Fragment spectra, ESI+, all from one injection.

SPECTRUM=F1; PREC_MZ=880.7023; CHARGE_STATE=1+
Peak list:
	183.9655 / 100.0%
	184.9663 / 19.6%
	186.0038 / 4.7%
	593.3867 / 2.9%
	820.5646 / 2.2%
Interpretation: Ion formula probably C52H97NO7P+. The selected precursor is its M+2 isotope peak. RT = 23.7 min

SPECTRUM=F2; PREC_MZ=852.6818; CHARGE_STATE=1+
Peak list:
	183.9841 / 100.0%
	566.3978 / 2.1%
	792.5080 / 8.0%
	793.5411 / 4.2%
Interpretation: Ion formula probably C50H95NO7P+. A better scan would help confirm this. Some main peaks are unassigned, so the spectrum may be mixed. RT = 23.7 min

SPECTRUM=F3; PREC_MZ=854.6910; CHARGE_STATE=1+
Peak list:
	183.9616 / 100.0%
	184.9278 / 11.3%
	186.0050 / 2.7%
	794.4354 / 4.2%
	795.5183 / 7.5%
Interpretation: Ion formula probably C50H97NO7P+. A better scan would help confirm this. RT = 23.7 min

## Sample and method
Source: Homo sapiens
Instrument: LTQ Velos ETD
Method: LC-MS/MS lipidomics positive mode
Clinical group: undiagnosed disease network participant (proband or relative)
Material: blood plasma
Data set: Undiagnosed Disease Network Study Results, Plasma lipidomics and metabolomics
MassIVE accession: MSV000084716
